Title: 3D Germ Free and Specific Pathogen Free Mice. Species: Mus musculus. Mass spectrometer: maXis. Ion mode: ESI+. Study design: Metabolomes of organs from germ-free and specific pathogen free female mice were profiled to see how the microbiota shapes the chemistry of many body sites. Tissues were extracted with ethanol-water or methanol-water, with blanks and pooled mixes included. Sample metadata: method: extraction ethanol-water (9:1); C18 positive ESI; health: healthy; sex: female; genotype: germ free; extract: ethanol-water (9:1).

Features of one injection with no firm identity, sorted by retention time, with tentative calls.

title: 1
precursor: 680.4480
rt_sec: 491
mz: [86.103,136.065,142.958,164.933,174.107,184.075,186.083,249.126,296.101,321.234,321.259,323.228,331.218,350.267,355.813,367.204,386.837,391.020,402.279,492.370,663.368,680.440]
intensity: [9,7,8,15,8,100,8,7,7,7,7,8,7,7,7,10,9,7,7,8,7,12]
ann: [null,null,null,null,null,"C12H10NO+",null,null,null,null,"C24H33+",null,null,"C21H36NO3+",null,null,null,null,"C21H41NO4P+",null,null,null]
Interpretation: Ion formula probably C34H67NO10P+. Class: Glycerophospholipids. Estimated probability 0.80.

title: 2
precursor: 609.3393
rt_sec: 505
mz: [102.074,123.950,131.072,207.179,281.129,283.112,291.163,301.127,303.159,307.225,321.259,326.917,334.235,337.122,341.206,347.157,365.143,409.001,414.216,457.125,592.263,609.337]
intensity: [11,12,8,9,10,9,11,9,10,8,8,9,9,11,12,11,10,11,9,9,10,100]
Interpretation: Ion formula probably C34H50NaO8+. Another ion of the same compound would help confirm this.

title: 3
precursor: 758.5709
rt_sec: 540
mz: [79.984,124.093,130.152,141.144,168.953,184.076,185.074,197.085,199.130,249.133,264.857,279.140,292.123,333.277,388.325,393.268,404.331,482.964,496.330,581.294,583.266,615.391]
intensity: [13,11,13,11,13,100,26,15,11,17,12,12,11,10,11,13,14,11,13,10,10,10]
ann: [null,null,null,null,"C2H2O7P+","C12H10NO+",null,"C13H11NO+•",null,null,null,null,null,null,null,null,"C29H42N+",null,"C28H49O5P+•",null,null,null]
Interpretation: C42H81NO8P+; most likely C42H80NO8P as [M+H]+. No structure assigned. Estimated probability 0.89.

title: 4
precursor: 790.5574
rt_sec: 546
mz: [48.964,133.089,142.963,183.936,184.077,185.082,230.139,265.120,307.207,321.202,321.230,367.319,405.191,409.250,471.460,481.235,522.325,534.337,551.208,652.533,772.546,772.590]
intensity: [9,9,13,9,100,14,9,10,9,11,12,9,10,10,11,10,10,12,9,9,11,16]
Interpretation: The ion is C42H81NO10P+.

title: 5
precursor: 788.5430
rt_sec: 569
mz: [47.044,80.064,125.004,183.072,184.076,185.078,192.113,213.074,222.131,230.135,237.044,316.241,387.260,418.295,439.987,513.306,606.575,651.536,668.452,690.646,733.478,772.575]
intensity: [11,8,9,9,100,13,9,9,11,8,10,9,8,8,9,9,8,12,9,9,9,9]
ann: [null,null,null,null,"C12H10NO+",null,null,null,null,null,null,null,null,"C25H40NO4+",null,null,null,null,"C33H67NO10P+ (loss of C9H12)",null,null,null]
Interpretation: Ion formula probably C42H79NO10P+. Estimated probability 0.89.

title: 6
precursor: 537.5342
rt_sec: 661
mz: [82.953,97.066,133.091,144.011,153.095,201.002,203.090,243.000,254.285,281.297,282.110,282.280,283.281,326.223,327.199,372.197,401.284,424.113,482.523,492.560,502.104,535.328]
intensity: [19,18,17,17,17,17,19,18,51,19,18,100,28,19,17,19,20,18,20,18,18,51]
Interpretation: Ion formula probably C34H69N2O2+. Some main peaks are unassigned, so the spectrum may be mixed.

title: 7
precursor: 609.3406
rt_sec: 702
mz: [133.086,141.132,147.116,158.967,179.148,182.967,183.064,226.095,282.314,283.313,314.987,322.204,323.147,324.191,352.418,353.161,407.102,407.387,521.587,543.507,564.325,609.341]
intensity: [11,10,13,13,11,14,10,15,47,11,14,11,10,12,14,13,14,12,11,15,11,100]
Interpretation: By mass alone: 147.116 C11H15+, 133.086 C6H13O3+. Formula: undetermined. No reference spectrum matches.

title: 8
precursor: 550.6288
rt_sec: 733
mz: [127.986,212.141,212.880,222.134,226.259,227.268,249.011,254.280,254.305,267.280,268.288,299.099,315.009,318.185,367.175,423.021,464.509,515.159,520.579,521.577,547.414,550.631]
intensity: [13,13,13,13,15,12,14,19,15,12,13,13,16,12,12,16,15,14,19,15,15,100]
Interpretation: Ion formula probably C38H80N+. A better scan would help confirm this. Some main peaks are unassigned, so the spectrum may be mixed.

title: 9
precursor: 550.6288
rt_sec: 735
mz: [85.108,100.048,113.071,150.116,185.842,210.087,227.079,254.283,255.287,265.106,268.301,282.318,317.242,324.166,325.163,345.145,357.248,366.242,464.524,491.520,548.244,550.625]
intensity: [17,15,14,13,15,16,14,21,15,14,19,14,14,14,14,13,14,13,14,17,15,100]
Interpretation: Ion formula probably C38H80N+. Some main peaks are unassigned, so the spectrum may be mixed.
